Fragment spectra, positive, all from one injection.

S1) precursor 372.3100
vs, 70-100%	133.101 [C10H13+] / 303.268
s, 30-70%	105.070 [C8H9+]
m, 10-30%	57.071 [C4H9+] / 71.086 [C5H11+] / 81.070 [C6H9+] / 87.045 [C4H7O2+] / 91.055 [C7H7+] / 95.086 [C7H11+] / 372.310 [precursor]
w, 0-10%	55.055 [C4H7+] / 67.055 [C5H7+] / 69.034 / 69.071 [C5H9+] / 75.045 / 79.055 [C6H7+] / 83.086 / 85.102 [C6H13+] / 88.076 / 93.070 [C7H9+] / 95.050 / 107.086 [C8H11+] / 109.065 / 109.102 / 111.045 / 117.070 / 119.085 / 121.101 [C9H13+] / 131.086 [C10H11+] / 147.116 / 155.143 [C10H19O+] / 265.217 / 285.256 / 304.271
Best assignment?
Tentative composition C21H42NO4+. CE 27.5.

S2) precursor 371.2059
vs, 70-100%	121.101 [C9H13+] / 163.039 [C9H7O3+]
s, 30-70%	95.050 [C6H7O+] / 173.132 [C13H17+] / 179.034 [C9H7O4+] / 191.143 [C13H19O+]
m, 10-30%	69.034 [C4H5O+] / 85.029 [C4H5O2+] / 91.058 / 97.029 [C5H5O2+] / 99.044 [C5H7O2+] / 105.070 [C8H9+] / 111.044 [C6H7O2+] / 119.086 [C9H11+] / 123.044 [C7H7O2+] / 131.085 [C10H11+] / 133.028 [C8H5O2+] / 133.101 [C10H13+] / 135.044 [C8H7O2+] / 147.117 [C11H15+] / 153.091 [C9H13O2+] / 161.023 [C9H5O3+] / 180.037 / 209.153 [C13H21O2+]
w, 0-10%	69.955 / 79.055 [C6H7+] / 83.050 [C5H7O+] / 89.039 [C7H5+] / 93.070 [C7H9+] / 107.049 [C7H7O+] / 107.086 [C8H11+] / 129.054 [C6H9O3+] / 145.028 [C9H5O2+] / 147.065 [C6H11O4+] / 151.039 [C8H7O3+] / 197.044 [C9H9O5+]
What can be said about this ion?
C19H31O7+; most likely C19H30O7 as [M+H]+. No structure assigned. CE 27.5.

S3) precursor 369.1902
vs, 70-100%	57.071 [C4H9+] / 71.086 [C5H11+] / 81.070 [C6H9+] / 95.086 [C7H11+] / 155.143 [C10H19O+] / 197.044 [C9H9O5+]
s, 30-70%	55.019 [C3H3O+] / 67.055 [C5H7+] / 85.102 [C6H13+] / 109.029 [C6H5O2+] / 137.023 [C7H5O3+] / 265.143 [C15H21O4+] / 283.154 [C15H23O5+ (C4H6O2 lost)] / 291.159 [C17H23O4+ (C2H6O3 lost)] / 337.164 [C18H25O6+ (CH4O lost)]
m, 10-30%	55.055 [C4H7+] / 69.071 [C5H9+] / 79.055 [C6H7+] / 81.034 [C5H5O+] / 83.086 [C6H11+] / 91.055 [C7H7+] / 93.070 [C7H9+] / 95.049 [C6H7O+] / 127.039 [C6H7O3+] / 137.132 [C10H17+] / 139.039 [C7H7O3+] / 155.034 [C7H7O4+] / 169.049 [C8H9O4+] / 227.164 [C13H23O3+] / 263.164 [C16H23O3+] / 355.174 [C18H27O7+ (CH2 lost)]
w, 0-10%	105.070 [C8H9+] / 111.044 [C6H7O2+] / 123.044 [C7H7O2+] / 165.018 [C8H5O4+] / 351.181 [C19H27O6+ (H2O lost)]
Best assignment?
C19H29O7+; most likely C19H28O7 as [M+H]+. No structure assigned. CE 27.5.

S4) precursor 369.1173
vs, 70-100%	177.054 [C10H9O3+]
s, 30-70%	145.028 [C9H5O2+]
m, 10-30%	117.034 [C8H5O+]
w, 0-10%	89.039 [C7H5+] / 135.044 / 148.061 / 149.059 [C9H9O2+] / 178.059 / 179.034 [C9H7O4+] / 238.130
Annotation?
Tentatively 3-O-Feruloylquinic acid, COc1cc(C=CC(=O)OC2CC(O)(C(=O)O)CC(O)C2O)ccc1O (C17H20O9, [M+H]+). CE 27.5.
Ranked candidates for C17H20O9 [M+H]+: 3-O-Feruloylquinic acid, COc1cc(C=CC(=O)OC2CC(O)(C(=O)O)CC(O)C2O)ccc1O: 0.67; COc1ccc(C=CC(=O)OC2CC(O)(C(=O)O)CC(O)C2O)cc1O: 0.08; 4-Feruloylquinic acid, COc1cc(C=CC(=O)OC2C(O)CC(O)(C(=O)O)CC2O)ccc1O: 0.04; none of these: 0.21

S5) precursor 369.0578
vs, 70-100%	163.038 [C9H7O3+]
s, 30-70%	112.896 / 114.893 / 135.044 [C8H7O2+] / 143.019 [C2H7O7+] / 369.058 [precursor]
m, 10-30%	78.913 / 85.029 [C4H5O2+] / 212.850 / 287.319
Annotation?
Tentative composition C17H14NaO8+. CE 27.5.

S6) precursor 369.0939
vs, 70-100%	369.094 [precursor]
s, 30-70%	163.039 [C9H7O3+]
m, 10-30%	85.029 [C4H5O2+] / 275.061
w, 0-10%	60.054 / 89.039 [C7H5+] / 97.029 [C5H5O2+] / 112.896 / 119.019 / 127.039 [C6H7O3+] / 135.044 [C8H7O2+] / 155.019 [C3H7O7+] / 161.030 / 164.042 / 173.029 / 183.048 / 203.040 / 263.061 / 293.072 / 293.914 / 305.069
Which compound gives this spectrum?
Tentative composition C18H18NaO7+. CE 27.5.

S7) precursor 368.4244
vs, 70-100%	368.425 [precursor]
m, 10-30%	60.082 [C3H10N+]
w, 0-10%	57.071 [C4H9+] / 58.066 [C3H8N+] / 67.055 / 69.071 / 71.086 [C5H11+] / 81.070 / 85.102 [C6H13+] / 91.055 / 95.086 / 97.102 / 214.063 / 351.289
Best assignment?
[M]+ of C25H54N; probably docosyl(trimethyl)azanium, CCCCCCCCCCCCCCCCCCCCCC[N+](C)(C)C or a near isomer. Class: Organonitrogen compounds. CE 27.5.
Ranked candidates for C25H54N [M]+: docosyl(trimethyl)azanium, CCCCCCCCCCCCCCCCCCCCCC[N+](C)(C)C: 0.76; none of these: 0.24

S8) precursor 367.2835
vs, 70-100%	71.086 [C5H11+] / 261.220
s, 30-70%	57.071 [C4H9+] / 67.055 [C5H7+] / 81.070 [C6H9+] / 85.102 [C6H13+] / 93.070 [C7H9+] / 95.086 [C7H11+] / 105.070 [C8H9+] / 155.142 [C10H19O+]
m, 10-30%	55.055 [C4H7+] / 69.071 [C5H9+] / 71.050 [C4H7O+] / 79.055 [C6H7+] / 83.086 [C6H11+] / 85.029 [C4H5O2+] / 91.054 [C7H7+] / 95.049 [C6H7O+] / 105.034 [C7H5O+] / 107.086 [C8H11+] / 117.070 [C9H9+] / 119.086 [C9H11+] / 121.028 [C7H5O2+] / 131.086 [C10H11+] / 133.101 [C10H13+] / 135.117 [C10H15+] / 145.101 [C11H13+] / 159.117 [C12H15+] / 177.127 [C12H17O+] / 279.231 [C18H31O2+ (C4H8O2 lost)] / 331.262 / 349.274 [C22H37O3+ (H2O lost)]
w, 0-10%	121.065 [C8H9O+] / 149.096 [C10H13O+] / 263.199 / 322.107
What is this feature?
The ion is C22H39O4+. CE 27.5.

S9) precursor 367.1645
vs, 70-100%	322.107 [C19H16NO4+ (C2H7N lost)]
m, 10-30%	278.081 [C17H12NO3+ (C4H11NO lost)] / 306.075
w, 0-10%	121.028 / 250.086 / 279.087 / 290.081 / 292.060 / 293.067 / 307.083 / 323.110
Annotation?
C21H23N2O4+; most likely C21H22N2O4 as [M+H]+. No structure assigned. CE 27.5.

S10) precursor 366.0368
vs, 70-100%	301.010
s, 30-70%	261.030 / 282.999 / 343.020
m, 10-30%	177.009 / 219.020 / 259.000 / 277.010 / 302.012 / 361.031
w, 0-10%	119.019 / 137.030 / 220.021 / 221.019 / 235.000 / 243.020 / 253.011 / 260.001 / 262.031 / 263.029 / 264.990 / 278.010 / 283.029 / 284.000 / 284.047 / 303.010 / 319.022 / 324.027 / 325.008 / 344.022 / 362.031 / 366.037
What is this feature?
Likely metal adduct ion. CE 27.5.

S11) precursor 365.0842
vs, 70-100%	203.052 [C6H12NaO6+]
s, 30-70%	185.042 [C6H10NaO5+]
w, 0-10%	65.051 / 65.926 / 97.092 / 138.057 / 310.330
What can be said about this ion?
Tentatively Caffeic acid hexoside, O=C(C=Cc1ccc(O)c(O)c1)OC1OC(CO)C(O)C(O)C1O or a related isomer (C15H18O9, [M+Na]+). CE 27.5.
Ranked candidates for C15H18O9 [M+Na]+: Caffeic acid hexoside, O=C(C=Cc1ccc(O)c(O)c1)OC1OC(CO)C(O)C(O)C1O: 0.13; O=CC(OC(=O)C=Cc1ccc(O)c(O)c1)C(O)C(O)C(O)CO: 0.04; none of these: 0.83

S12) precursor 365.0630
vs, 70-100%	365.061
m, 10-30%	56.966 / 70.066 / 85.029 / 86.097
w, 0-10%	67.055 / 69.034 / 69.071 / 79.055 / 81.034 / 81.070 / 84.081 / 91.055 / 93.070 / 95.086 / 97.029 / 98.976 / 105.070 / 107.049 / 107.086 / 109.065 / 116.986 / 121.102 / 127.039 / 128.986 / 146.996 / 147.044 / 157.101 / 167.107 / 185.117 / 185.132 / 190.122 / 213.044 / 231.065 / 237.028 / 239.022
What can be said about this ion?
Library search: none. No confident formula. Small ions: 157.101 C12H13+, 127.039 C6H7O3+, 121.102 C9H13+, 109.065 C7H9O+, 107.086 C8H11+, 107.049 C7H7O+, 105.070 C8H9+, 97.029 C5H5O2+, 95.086 C7H11+, 93.070 C7H9+, 91.055 C7H7+, 86.097 C5H12N+, 85.029 C4H5O2+, 84.081 C5H10N+, 81.070 C6H9+, 81.034 C5H5O+, 79.055 C6H7+, 70.066 C4H8N+, 69.071 C5H9+, 69.034 C4H5O+, 67.055 C5H7+. CE 27.5.

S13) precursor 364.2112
vs, 70-100%	85.029 [C4H5O2+] / 364.211 [precursor]
s, 30-70%	234.185 [C15H24NO+]
m, 10-30%	122.060 [C7H8NO+]
w, 0-10%	57.034 [C3H5O+] / 69.070 / 80.050 [C5H6N+] / 92.050 / 103.039 / 106.065 [C7H8N+] / 108.045 [C6H6NO+] / 118.065 [C8H8N+] / 131.034 [C5H7O4+] / 216.175 [C15H22N+] / 235.189
What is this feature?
Tentative composition C20H30NO5+. CE 27.5.
Ranked candidates for C20H29NO5 [M+H]+: ditert-butyl 2-(N-formylanilino)pentanedioate, CC(C)(C)OC(=O)CCC(C(=O)OC(C)(C)C)N(C=O)c1ccccc1: 0.07; O=C(OCC1(COC(=O)C2CCC2)C(=O)C2CCCCCN21)C1CCC1: 0.04; C[N+](C)(C)CC(CC(=O)[O-])OC(=O)c1cc(C2CCCCC2)ccc1O (in silico): 0.03; none of these: 0.86

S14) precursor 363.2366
vs, 70-100%	201.185 [C12H25O2+]
s, 30-70%	57.071 [C4H9+] / 71.086 [C5H11+] / 155.143 [C10H19O+] / 183.174 [C12H23O+]
m, 10-30%	67.055 [C5H7+] / 81.070 [C6H9+] / 85.102 [C6H13+] / 95.086 [C7H11+]
w, 0-10%	55.055 [C4H7+] / 57.034 / 69.071 [C5H9+] / 70.066 / 71.050 / 83.086 [C6H11+] / 85.029 / 97.028 / 97.102 [C7H13+] / 109.101 [C8H13+] / 137.132 [C10H17+] / 202.188
What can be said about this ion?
Tentative composition C18H35O7+. CE 27.5.
Ranked candidates for C18H34O7 [M+H]+: CCCCCCCCCCCC(=O)OC1OC(CO)C(O)C(O)C1O: 0.38; none of these: 0.62

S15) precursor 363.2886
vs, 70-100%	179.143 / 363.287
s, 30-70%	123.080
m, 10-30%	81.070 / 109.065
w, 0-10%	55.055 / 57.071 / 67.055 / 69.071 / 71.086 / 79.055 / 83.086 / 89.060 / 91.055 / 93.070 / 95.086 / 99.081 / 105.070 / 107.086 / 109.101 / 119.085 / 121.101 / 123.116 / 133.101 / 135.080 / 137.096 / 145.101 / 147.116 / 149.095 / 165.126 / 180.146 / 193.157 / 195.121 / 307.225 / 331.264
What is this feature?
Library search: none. Candidate ion formulas, none certain: C23H39O3+ 0.84. If C23H39O3+: assigned ions: 179.143 C12H19O+, 133.101 C10H13+, 123.080 C8H11O+, 119.085 C9H11+, 109.065 C7H9O+, 107.086 C8H11+, 105.070 C8H9+, 95.086 C7H11+, 93.070 C7H9+, 81.070 C6H9+, 71.086 C5H11+, 69.071 C5H9+, 67.055 C5H7+, 57.071 C4H9+, 55.055 C4H7+. CE 27.5.

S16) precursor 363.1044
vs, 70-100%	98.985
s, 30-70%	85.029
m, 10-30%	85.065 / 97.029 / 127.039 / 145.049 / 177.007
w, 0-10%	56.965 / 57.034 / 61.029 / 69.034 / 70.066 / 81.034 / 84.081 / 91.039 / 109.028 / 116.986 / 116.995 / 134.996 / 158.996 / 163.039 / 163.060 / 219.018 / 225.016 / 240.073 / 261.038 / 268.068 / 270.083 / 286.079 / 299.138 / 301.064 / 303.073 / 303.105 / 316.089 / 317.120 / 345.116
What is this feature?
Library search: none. No confident formula. Small ions: 127.039 C6H7O3+, 97.029 C5H5O2+, 85.065 C5H9O+, 85.029 C4H5O2+, 69.034 C4H5O+. CE 27.5.

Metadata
Source given for the study: Houttuynia cordata
Acquired on: Q Exactive
Study: Reference metabolome of Houttuynia cordata, several tissues, redundant spectra removed
